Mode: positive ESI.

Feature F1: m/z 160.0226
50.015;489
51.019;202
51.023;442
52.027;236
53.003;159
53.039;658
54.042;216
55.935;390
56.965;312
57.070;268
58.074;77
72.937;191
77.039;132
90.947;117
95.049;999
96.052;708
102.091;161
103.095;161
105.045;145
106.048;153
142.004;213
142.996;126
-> Losses from the precursor: NH3 to 142.996. By mass alone: 105.045 C6H5N2+. Observed at 601 s.

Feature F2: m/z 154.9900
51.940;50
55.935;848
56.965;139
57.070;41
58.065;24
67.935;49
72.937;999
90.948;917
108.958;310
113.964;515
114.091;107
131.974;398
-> Reads as inorganic or metal-containing ion. Observed at 602 s.

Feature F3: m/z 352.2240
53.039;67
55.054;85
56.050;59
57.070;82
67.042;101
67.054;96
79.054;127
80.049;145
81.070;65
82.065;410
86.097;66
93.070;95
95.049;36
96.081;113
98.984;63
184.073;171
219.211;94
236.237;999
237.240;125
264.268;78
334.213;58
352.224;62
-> Ion formula C16H35NO5P+; adduct and structure open. Observed at 602 s.

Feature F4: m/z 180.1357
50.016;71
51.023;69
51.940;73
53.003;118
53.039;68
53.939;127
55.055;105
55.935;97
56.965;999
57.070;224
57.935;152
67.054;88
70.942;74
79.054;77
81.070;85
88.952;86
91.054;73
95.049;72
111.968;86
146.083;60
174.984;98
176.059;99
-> By mass alone: 57.070 C4H9+, 55.055 C4H7+. Observed at 602 s.

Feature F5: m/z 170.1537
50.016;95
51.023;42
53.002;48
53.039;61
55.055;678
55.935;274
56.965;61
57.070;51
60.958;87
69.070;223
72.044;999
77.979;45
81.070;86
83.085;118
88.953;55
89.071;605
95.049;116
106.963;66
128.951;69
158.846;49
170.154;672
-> C10H20NO+; most likely C10H19NO as [M+H]+. No structure assigned. Observed at 607 s.
Assigned peaks: 51.023 C4H3+ loss of C6H17NO; 53.002 C3HO+ loss of C7H19N; 53.039 C4H5+ loss of C6H15NO; 55.055 C4H7+ loss of C6H13NO; 57.070 C4H9+ loss of C6H11NO; 69.070 C5H9+ loss of C5H11NO; 72.044 C3H6NO+ loss of C7H14; 81.070 C6H9+ loss of C4H11NO; 83.085 C6H11+ loss of C4H9NO; 170.154 C10H20NO+ precursor

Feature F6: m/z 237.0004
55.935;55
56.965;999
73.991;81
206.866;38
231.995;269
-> Probably not a sample metabolite as such: calcium adduct ion, CaC8H9N2O2S+. Observed at 607 s.

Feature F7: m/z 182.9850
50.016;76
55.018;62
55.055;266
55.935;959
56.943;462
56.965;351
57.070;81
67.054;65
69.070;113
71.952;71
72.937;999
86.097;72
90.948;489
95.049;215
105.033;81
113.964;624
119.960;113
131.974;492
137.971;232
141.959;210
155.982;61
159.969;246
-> Reads as inorganic or metal-containing ion. Observed at 608 s.

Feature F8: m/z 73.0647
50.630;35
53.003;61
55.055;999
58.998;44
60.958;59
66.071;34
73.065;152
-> C4H9O+; most likely C4H8O as [M+H]+. No structure assigned. Observed at 608 s.
Possible structures for C4H8O [M+H]+ (probability): 2-methylpropanal, CC(C)C=O: 0.26; Butanone, CCC(C)=O: 0.14; Butanal, CCCC=O: 0.13; Tetrahydrofuran, C1CCOC1: 0.05; other: 0.42
Assigned peaks: 55.055 C4H7+ loss of H2O; 73.065 C4H9O+ precursor

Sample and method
Source: Homo sapiens
Acquired on: Q Exactive
Sample: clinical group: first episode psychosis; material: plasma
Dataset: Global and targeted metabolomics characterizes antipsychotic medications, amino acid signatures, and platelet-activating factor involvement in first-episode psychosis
